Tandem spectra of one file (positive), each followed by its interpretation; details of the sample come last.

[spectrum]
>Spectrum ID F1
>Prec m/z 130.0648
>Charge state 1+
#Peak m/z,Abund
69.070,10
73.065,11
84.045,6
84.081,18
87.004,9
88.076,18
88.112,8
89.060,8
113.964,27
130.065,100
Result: Best ion formula, uncertain: C9H8N+. This spectrum alone may not be enough to confirm it. RT 7.6 min.

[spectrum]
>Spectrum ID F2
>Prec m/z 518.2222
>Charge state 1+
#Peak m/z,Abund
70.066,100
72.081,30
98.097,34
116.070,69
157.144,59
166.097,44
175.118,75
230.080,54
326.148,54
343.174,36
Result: Low-mass fragments fit 166.097 C8H12N3O+, 157.144 C7H17N4+, 116.070 C5H10NO2+, 98.097 C6H12N+, 72.081 C4H10N+, 70.066 C4H8N+. RT 7.6 min.

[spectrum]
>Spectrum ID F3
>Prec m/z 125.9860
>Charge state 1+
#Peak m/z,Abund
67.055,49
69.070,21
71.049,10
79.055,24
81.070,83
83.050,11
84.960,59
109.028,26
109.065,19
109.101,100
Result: Not annotated. RT 7.6 min.

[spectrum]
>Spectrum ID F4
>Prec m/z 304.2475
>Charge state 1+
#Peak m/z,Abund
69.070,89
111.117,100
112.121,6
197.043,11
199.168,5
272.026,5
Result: [M+NH4]+ of C16H30O4, probably 2,2,4-Trimethyl-1,3-pentadienol diisobutyrate, CC(C)C(=O)OCC(C)(C)C(OC(=O)C(C)C)C(C)C. Class: Carboxylic acids and derivatives. Estimated probability 0.74. RT 7.6 min.
Chance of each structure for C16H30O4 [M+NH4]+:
  2,2,4-Trimethyl-1,3-pentadienol diisobutyrate, CC(C)C(=O)OCC(C)(C)C(OC(=O)C(C)C)C(C)C 74%
  not listed 26%
Peaks:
  69.070 C5H9+
  111.117 C8H15+ (C8H19NO4 lost)
  199.168 C12H23O2+ (C4H11NO2 lost)

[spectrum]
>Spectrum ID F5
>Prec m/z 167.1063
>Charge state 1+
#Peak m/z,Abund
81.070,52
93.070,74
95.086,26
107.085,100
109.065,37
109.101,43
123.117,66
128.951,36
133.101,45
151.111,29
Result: C10H15O2+; most likely C10H14O2 as [M+H]+. No structure assigned. Estimated probability 0.76. RT 7.6 min.
Chance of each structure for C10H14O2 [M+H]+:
  Nepetalactone, CC1=COC(=O)C2C(C)CCC12 7%
  Wine lactone, CC1=CC2OC(=O)C(C)C2CC1 4%
  not listed 89%
Peaks:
  81.070 C6H9+ (C4H6O2 lost)
  93.070 C7H9+ (C3H6O2 lost)
  95.086 C7H11+ (C3H4O2 lost)
  107.085 C8H11+ (C2H4O2 lost)
  109.065 C7H9O+ (C3H6O lost)
  109.101 C8H13+ (C2H2O2 lost)
  123.117 C9H15+ (CO2 lost)

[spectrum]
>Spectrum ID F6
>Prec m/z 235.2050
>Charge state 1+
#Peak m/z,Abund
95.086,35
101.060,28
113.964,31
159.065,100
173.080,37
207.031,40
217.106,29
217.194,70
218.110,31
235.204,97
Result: Low-mass fragments fit 95.086 C7H11+. RT 7.6 min.

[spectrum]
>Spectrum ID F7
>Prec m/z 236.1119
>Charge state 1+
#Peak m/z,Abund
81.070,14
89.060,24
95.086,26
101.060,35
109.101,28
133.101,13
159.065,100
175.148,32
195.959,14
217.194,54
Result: Tentatively triacetin, CC(=O)OCC(COC(C)=O)OC(C)=O (C9H14O6, [M+NH4]+). Estimated probability 0.51. RT 7.6 min.
Chance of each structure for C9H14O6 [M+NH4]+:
  triacetin, CC(=O)OCC(COC(C)=O)OC(C)=O 51%
  1,1-diacetyloxypropan-2-yl acetate, CC(=O)OC(C)C(OC(C)=O)OC(C)=O 15%
  not listed 34%
Peaks:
  81.070 C6H9+ (C3H9NO6 lost)
  89.060 C4H9O2+ (C5H9NO4 lost)
  95.086 C7H11+ (C2H7NO6 lost)
  101.060 C5H9O2+ (C4H9NO4 lost)
  109.101 C8H13+ (CH5NO6 lost)
  159.065 C7H11O4+ (C2H7NO2 lost)

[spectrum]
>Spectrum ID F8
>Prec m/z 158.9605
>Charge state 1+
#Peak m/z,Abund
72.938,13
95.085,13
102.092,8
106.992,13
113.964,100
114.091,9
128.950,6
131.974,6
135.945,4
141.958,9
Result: Likely inorganic or metal-containing ion. Estimated probability 0.80. RT 7.7 min.

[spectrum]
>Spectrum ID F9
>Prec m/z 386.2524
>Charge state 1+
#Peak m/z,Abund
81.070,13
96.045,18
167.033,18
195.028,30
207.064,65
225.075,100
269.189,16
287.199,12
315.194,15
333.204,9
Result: Best ion formula, uncertain: C20H36NO6+. Estimated probability 0.61. RT 7.7 min.
Chance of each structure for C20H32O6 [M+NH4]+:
  C=C1C(=O)OC2(C)CCC1CC(O)C1(C)CCC(O1)C(C)(O)CCC2O 14%
  not listed 86%
Peaks:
  81.070 C6H9+
  167.033 C8H7O4+
  195.028 C9H7O5+ (C11H29NO lost)
  207.064 C11H11O4+ (C9H25NO2 lost)
  269.189 C19H25O+ (CH11NO5 lost)
  287.199 C19H27O2+ (CH9NO4 lost)
  315.194 C20H27O3+ (H9NO3 lost)
  333.204 C20H29O4+ (2 H2O + NH3 lost)

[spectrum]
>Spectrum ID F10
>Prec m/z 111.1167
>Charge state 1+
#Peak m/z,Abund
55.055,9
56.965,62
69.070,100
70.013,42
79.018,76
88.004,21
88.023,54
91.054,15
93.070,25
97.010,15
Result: Best ion formula, uncertain: C8H15+. A better scan would help confirm this. Much of the strong signal is not assigned to this ion. RT 7.7 min.

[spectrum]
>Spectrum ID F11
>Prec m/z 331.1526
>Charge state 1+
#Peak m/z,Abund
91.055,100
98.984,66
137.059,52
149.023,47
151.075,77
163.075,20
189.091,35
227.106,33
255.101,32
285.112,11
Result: C19H23O5+; most likely C19H22O5 as [M+H]+. No structure assigned. Estimated probability 0.87. RT 7.7 min.
Peaks:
  91.055 C7H7+
  137.059 C8H9O2+ (C11H14O3 lost)
  149.023 C8H5O3+ (C11H18O2 lost)
  151.075 C9H11O2+ (C10H12O3 lost)
  163.075 C10H11O2+ (C9H12O3 lost)
  189.091 C12H13O2+ (C7H10O3 lost)
  227.106 C15H15O2+ (C4H8O3 lost)
  255.101 C16H15O3+ (C3H8O2 lost)
  285.112 C17H17O4+ (C2H6O lost)

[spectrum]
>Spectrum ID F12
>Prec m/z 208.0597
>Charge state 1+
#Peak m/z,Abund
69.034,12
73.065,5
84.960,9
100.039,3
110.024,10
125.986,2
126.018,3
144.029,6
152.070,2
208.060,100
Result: C10H10NO4+; most likely C10H9NO4 as [M+H]+. No structure assigned. Estimated probability 0.75. RT 7.7 min.
Chance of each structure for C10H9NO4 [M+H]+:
  Pyranonigrin S, CC=Cc1oc2c(c(=O)c1O)C(=O)NC2 41%
  CC=Cc1oc2c(c(=O)c1O)NCC2=O 4%
  not listed 55%
Peaks:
  69.034 C4H5O+ (C6H5NO3 lost)
  100.039 C4H6NO2+ (C6H4O2 lost)
  110.024 C5H4NO2+ (C5H6O2 lost)
  126.018 C5H4NO3+ (C5H6O lost)
  144.029 C5H6NO4+ (C5H4 lost)
  152.070 C8H10NO2+ (C2O2 lost)
  208.060 C10H10NO4+ (precursor)

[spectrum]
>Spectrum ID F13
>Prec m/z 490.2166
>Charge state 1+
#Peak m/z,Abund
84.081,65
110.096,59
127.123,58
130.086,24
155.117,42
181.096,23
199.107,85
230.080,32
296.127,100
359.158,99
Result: Low-mass fragments fit 127.123 C7H15N2+, 110.096 C7H12N+, 84.081 C5H10N+. Ranked ion formulas (unconfirmed): C24H32N3O8+ (score 0.12, explains 100%). RT 7.7 min.

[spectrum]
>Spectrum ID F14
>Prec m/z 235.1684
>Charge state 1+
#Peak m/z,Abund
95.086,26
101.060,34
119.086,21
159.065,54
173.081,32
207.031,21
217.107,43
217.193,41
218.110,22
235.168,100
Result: Composition C15H23O2+; not identified further. Estimated probability 0.97. RT 7.7 min.
Peaks:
  95.086 C7H11+ (C8H12O2 lost)
  101.060 C5H9O2+ (C10H14 lost)
  119.086 C9H11+ (C6H12O2 lost)
  235.168 C15H23O2+ (precursor)

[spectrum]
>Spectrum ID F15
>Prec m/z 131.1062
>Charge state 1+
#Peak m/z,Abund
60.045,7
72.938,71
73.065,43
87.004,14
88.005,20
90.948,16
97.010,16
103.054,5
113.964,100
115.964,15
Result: C7H15O2+; most likely C7H14O2 as [M+H]+. No structure assigned. Much of the strong signal is not assigned to this ion. RT 7.7 min.

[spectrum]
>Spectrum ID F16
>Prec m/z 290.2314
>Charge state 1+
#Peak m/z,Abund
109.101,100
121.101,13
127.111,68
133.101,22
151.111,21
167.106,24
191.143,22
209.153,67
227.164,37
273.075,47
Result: Best ion formula, uncertain: C15H32NO4+. Estimated probability 0.51. RT 7.7 min.
Peaks:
  109.101 C8H13+ (C7H19NO4 lost)
  121.101 C9H13+ (C6H19NO4 lost)
  127.111 C8H15O+ (C7H17NO3 lost)
  133.101 C10H13+ (C5H19NO4 lost)
  151.111 C10H15O+ (C5H17NO3 lost)
  191.143 C13H19O+ (C2H13NO3 lost)
  209.153 C13H21O2+ (C2H11NO2 lost)
  227.164 C13H23O3+ (C2H9NO lost)

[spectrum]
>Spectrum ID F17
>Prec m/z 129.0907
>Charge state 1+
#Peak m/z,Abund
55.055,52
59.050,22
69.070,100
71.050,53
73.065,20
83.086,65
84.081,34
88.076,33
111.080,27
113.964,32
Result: Losses from the precursor: H2O to 111.080, CH2O2 to 83.086, C2H4O2 to 69.070. Low-mass fragments fit 111.080 C7H11O+, 88.076 C4H10NO+, 84.081 C5H10N+, 83.086 C6H11+, 73.065 C4H9O+, 71.050 C4H7O+, 69.070 C5H9+, 59.050 C3H7O+, 55.055 C4H7+. RT 7.8 min.

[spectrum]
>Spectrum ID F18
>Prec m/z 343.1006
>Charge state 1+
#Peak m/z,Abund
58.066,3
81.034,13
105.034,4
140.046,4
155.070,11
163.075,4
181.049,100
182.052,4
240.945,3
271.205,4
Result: [M+H-H2O]+ of C15H20O10; probably COc1cc(C(=O)OCC2OC(O)C(O)C(O)C2O)cc(OC)c1O or a near isomer. Estimated probability 0.70. RT 7.8 min.
Chance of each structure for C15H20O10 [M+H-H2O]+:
  COc1cc(C(=O)OCC2OC(O)C(O)C(O)C2O)cc(OC)c1O 70%
  not listed 30%
Peaks:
  81.034 C5H5O+
  105.034 C7H5O+
  155.070 C8H11O3+ (C7H8O6 lost)
  163.075 C10H11O2+ (C5H8O7 lost)
  181.049 C9H9O4+ (C6H10O5 lost)

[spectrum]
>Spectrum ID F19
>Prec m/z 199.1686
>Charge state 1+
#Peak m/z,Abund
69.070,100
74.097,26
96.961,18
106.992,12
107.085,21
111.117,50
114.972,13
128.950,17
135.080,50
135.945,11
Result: Composition C12H23O2+; not identified further. A better scan would help confirm this. Estimated probability 0.98. RT 7.8 min.
Chance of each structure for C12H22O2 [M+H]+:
  5-Dodecanolide, CCCCCCCC1CCCC(=O)O1 6%
  3-Heptyldihydro-5-methyl-2(3H)-furanone, CCCCCCCC1CC(C)OC1=O 3%
  not listed 91%
Peaks:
  69.070 C5H9+ (C7H14O2 lost)
  107.085 C8H11+ (C4H12O2 lost)
  111.117 C8H15+ (C4H8O2 lost)

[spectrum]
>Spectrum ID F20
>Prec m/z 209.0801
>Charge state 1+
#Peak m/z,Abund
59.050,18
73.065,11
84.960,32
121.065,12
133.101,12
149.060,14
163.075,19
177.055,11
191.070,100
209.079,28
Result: C11H13O4+; most likely C11H12O4 as [M+H]+. No structure assigned. Estimated probability 0.76. RT 7.9 min.
Peaks:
  59.050 C3H7O+ (C8H6O3 lost)
  73.065 C4H9O+ (C7H4O3 lost)
  121.065 C8H9O+ (C3H4O3 lost)
  149.060 C9H9O2+ (C2H4O2 lost)
  163.075 C10H11O2+ (CH2O2 lost)
  177.055 C10H9O3+ (CH4O lost)
  191.070 C11H11O3+ (H2O lost)
  209.079 C11H13O4+ (precursor)

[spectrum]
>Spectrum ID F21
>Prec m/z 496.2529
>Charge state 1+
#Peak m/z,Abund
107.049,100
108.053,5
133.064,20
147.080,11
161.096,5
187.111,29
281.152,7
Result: [M+NH4]+ of C25H34O9; a weak lead is OCC1OC(OC(CCc2ccc(O)cc2)CC(O)CCc2ccc(O)cc2)C(O)C(O)C1O or something close to it. Estimated probability 0.52. RT 7.9 min.
Chance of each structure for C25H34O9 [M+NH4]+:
  OCC1OC(OC(CCc2ccc(O)cc2)CC(O)CCc2ccc(O)cc2)C(O)C(O)C1O 52%
  OCC1OC(OC(CCc2ccc(O)cc2)C(O)CCCc2ccc(O)cc2)C(O)C(O)C1O 6%
  not listed 42%
Peaks:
  107.049 C7H7O+
  133.064 C9H9O+
  147.080 C10H11O+
  161.096 C11H13O+
  187.111 C13H15O+

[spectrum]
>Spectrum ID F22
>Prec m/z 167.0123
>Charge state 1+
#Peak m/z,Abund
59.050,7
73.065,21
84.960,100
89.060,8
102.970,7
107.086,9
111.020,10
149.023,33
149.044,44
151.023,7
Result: Likely inorganic or metal-containing ion. A better scan would help confirm this. Estimated probability 0.78. RT 7.9 min.

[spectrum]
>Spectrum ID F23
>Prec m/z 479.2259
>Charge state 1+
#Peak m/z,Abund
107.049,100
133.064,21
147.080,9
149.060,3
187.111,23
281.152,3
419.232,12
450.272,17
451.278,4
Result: [M+H]+ of C25H34O9; a weak lead is OCC1OC(OC(CCc2ccc(O)cc2)CC(O)CCc2ccc(O)cc2)C(O)C(O)C1O or something close to it. Estimated probability 0.59. RT 7.9 min.
Chance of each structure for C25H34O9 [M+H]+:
  OCC1OC(OC(CCc2ccc(O)cc2)CC(O)CCc2ccc(O)cc2)C(O)C(O)C1O 59%
  OCC1OC(OC(CCCCc2ccc(O)c(O)c2)CCc2ccc(O)cc2)C(O)C(O)C1O 5%
  not listed 36%
Peaks:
  107.049 C7H7O+
  133.064 C9H9O+
  147.080 C10H11O+
  187.111 C13H15O+

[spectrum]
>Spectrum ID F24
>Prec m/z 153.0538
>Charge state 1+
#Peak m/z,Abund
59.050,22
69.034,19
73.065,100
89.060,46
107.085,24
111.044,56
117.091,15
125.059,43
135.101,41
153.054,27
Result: Composition C8H9O3+; not identified further. RT 7.9 min.

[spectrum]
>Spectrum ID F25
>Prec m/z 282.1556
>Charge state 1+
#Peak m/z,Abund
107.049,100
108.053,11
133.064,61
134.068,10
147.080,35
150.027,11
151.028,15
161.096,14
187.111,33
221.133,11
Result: No confident match or formula. RT 7.9 min.

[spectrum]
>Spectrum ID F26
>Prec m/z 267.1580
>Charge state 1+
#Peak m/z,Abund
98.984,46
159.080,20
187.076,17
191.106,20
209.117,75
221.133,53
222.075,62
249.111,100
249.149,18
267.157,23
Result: Composition C15H23O4+; not identified further. A better scan would help confirm this. Much of the strong signal is not assigned to this ion. RT 7.9 min.

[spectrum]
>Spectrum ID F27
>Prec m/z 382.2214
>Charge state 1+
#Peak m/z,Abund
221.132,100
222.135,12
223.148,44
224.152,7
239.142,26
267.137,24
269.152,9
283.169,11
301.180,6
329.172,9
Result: Best ion formula, uncertain: C20H32NO6+. Class: Prenol lipids. Estimated probability 0.60. RT 7.9 min.
Peaks:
  221.132 C17H17+ (C3H15NO6 lost)
  223.148 C17H19+ (C3H13NO6 lost)
  239.142 C17H19O+ (C3H13NO5 lost)
  267.137 C18H19O2+ (C2H13NO4 lost)
  269.152 C18H21O2+ (C2H11NO4 lost)
  283.169 C19H23O2+ (CH9NO4 lost)
  301.180 C19H25O3+ (CH7NO3 lost)

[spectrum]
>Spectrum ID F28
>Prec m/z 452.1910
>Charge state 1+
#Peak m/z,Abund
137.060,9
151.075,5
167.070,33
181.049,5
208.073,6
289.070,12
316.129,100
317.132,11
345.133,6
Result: Best ion formula, uncertain: C22H30NO9+. This ion alone may not settle the call. Estimated probability 0.53. RT 7.9 min.
Peaks:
  137.060 C8H9O2+
  151.075 C9H11O2+
  167.070 C9H11O3+
  181.049 C9H9O4+
  289.070 C15H13O6+ (C7H17NO3 lost)
  316.129 C18H20O5+•
  345.133 C19H21O6+ (C3H9NO3 lost)

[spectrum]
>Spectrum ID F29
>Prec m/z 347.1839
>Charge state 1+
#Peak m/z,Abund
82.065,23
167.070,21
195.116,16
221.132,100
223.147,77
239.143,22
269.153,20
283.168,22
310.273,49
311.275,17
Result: C20H27O5+; most likely C20H26O5 as [M+H]+. No structure assigned. Estimated probability 0.84. RT 8.0 min.
Chance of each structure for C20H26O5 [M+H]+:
  gibberellin A4 methyl ester, C=C1CC23CC1CCC2C12CCC(O)C(C)(C(=O)O1)C2C3C(=O)OC 21%
  C=C1CC23CC1CCC2C1(CCCO)OC(=O)C(=C)C1C3C(=O)OC 8%
  COC(=O)C1C2C3(C)C=CCC2(OC3=O)C2CCC3(O)CC12CC3C 6%
  COC(=O)C1C2C3(C)CC(O)CC2(OC3=O)C2CC3C4CC12CC34C 4%
  not listed 61%
Peaks:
  167.070 C9H11O3+ (C11H16O2 lost)
  195.116 C15H15+ (C5H12O5 lost)
  221.132 C17H17+ (C3H10O5 lost)
  223.147 C17H19+ (C3H8O5 lost)
  239.143 C17H19O+ (C3H8O4 lost)
  269.153 C18H21O2+ (C2H6O3 lost)
  283.168 C19H23O2+ (CH2O2 + H2O lost)

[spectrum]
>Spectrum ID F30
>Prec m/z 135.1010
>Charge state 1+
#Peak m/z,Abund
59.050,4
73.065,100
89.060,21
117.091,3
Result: [M+H]+ of C6H14O3, probably 2-(2-Ethoxyethoxy)ethanol, CCOCCOCCO. Class: Organooxygen compounds. Estimated probability 0.80. RT 8.0 min.
Chance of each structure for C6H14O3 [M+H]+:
  2-(2-Ethoxyethoxy)ethanol, CCOCCOCCO 80%
  not listed 20%
Peaks:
  59.050 C3H7O+ (C3H8O2 lost)
  73.065 C4H9O+ (*CCOCC)
  89.060 C4H9O2+ (C2H6O lost)

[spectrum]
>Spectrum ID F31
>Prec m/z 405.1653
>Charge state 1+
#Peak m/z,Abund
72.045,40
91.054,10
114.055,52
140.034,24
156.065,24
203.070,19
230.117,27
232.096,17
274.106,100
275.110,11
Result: Low-mass fragments fit 140.034 C6H6NO3+, 114.055 C5H8NO2+, 91.054 C7H7+, 72.045 C3H6NO+. Ranked ion formulas (unconfirmed): C20H25N2O7+ (score 0.11, explains 93%). RT 8.0 min.

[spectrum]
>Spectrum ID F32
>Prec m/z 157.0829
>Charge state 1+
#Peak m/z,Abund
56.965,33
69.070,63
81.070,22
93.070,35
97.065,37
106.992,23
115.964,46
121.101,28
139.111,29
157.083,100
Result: Best ion formula, uncertain: C6H14NaO3+. A better scan would help confirm this. RT 8.0 min.

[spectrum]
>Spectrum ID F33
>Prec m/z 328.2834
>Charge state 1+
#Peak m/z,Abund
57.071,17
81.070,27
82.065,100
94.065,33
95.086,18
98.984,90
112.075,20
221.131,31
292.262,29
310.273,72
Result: C19H38NO3+; most likely C19H37NO3 as [M+H]+. No structure assigned. Estimated probability 0.88. RT 8.0 min.
Peaks:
  57.071 C4H9+
  81.070 C6H9+
  82.065 C5H8N+
  94.065 C6H8N+
  95.086 C7H11+
  112.075 C6H10NO+
  292.262 C19H34NO+ (2 H2O lost)
  310.273 C19H36NO2+ (H2O lost)

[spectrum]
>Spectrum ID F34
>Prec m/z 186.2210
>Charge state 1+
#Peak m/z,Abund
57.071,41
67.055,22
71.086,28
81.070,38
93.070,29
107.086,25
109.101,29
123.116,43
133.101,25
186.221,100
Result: Composition C12H28N+; not identified further. RT 8.0 min.

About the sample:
Organisms in the study include: Bacteria, Fungi
Mass spectrometer: Q Exactive Plus
Material: building material coupon swab
Setting: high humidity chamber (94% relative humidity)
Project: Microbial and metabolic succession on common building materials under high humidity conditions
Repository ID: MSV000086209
